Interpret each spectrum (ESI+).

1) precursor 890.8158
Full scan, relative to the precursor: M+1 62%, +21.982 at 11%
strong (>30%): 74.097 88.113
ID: Ion formula probably C56H108NO6+. Retention time: 1675 s. Energy setting: 30.

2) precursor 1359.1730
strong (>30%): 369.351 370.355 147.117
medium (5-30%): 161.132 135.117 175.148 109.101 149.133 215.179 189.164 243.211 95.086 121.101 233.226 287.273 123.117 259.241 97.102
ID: Tentatively the lipid CE 20:5 (C47H74O2, [2M+NH4]+). This ion alone may not settle the call. Retention time: 1675 s. Energy setting: 30.
Peak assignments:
  95.086: C7H11+
  97.102: C7H13+
  109.101: C8H13+
  121.101: C9H13+
  123.117: C9H15+
  135.117: C10H15+
  147.117: C11H15+
  149.133: C11H17+
  161.132: C12H17+
  175.148: C13H19+
  189.164: C14H21+
  215.179: C16H23+
  233.226: C17H29+
  243.211: C18H27+
  259.241: C19H31+
  287.273: C21H35+
  369.351: C27H45+

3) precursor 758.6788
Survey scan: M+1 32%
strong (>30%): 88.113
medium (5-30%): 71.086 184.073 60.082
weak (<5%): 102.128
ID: Fragments with one fitting formula: 88.113 C5H14N+, 71.086 C5H11+. Formula candidates: C45H93NO5P+ (73% of fragment height). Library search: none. Retention time: 1676 s. Energy setting: 30.

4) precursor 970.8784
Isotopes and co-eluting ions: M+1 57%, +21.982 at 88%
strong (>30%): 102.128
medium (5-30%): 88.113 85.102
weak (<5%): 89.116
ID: Fragments with one fitting formula: 102.128 C6H16N+, 88.113 C5H14N+, 85.102 C6H13+. No formula scored well. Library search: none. Retention time: 1678 s. Energy setting: 30.

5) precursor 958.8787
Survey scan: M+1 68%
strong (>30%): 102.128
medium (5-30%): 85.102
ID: Ion formula probably C61H116NO6+. Retention time: 1682 s. Energy setting: 30.
Peak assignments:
  85.102: C6H13+

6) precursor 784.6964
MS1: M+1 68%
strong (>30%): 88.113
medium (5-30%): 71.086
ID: Fragments with one fitting formula: 88.113 C5H14N+, 71.086 C5H11+. No formula scored well. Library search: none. Retention time: 1682 s. Energy setting: 30.

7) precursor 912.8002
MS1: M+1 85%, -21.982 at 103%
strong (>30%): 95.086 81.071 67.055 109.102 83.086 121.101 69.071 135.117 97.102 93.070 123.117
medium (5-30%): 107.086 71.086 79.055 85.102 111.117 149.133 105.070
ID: Likely formula C58H102O6 ([M+NH4]+, ion C58H106NO6+). Class: Glycerolipids. This scan alone may not settle the call. Retention time: 1682 s. Energy setting: 30.
Peak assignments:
  67.055: C5H7+
  69.071: C5H9+
  71.086: C5H11+
  79.055: C6H7+
  81.071: C6H9+
  83.086: C6H11+
  85.102: C6H13+
  93.070: C7H9+
  95.086: C7H11+
  97.102: C7H13+
  105.070: C8H9+
  107.086: C8H11+
  109.102: C8H13+
  111.117: C8H15+
  121.101: C9H13+
  123.117: C9H15+
  135.117: C10H15+
  149.133: C11H17+

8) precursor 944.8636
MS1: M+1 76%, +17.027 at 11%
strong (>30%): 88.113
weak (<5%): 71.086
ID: Ion formula probably C60H114NO6+. Retention time: 1684 s. Energy setting: 30.

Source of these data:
Sample origin: Homo sapiens
Acquired on: Thermo Q Exactive Orbitrap
Strain: MiaPaCa-2
Extract: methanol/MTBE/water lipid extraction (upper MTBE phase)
Material: pancreatic cancer cells
Sample: chromatography: Reversed phase; Cadenza CD-C18 HPLC column (3.0 μm) 2.0 mm i.d. x 150 mm length (Imtakt, CD025)
Dataset: The effects of cystine limitation stress adaptation (CLSA) to lipidomics changes in pancreatic cancer cells
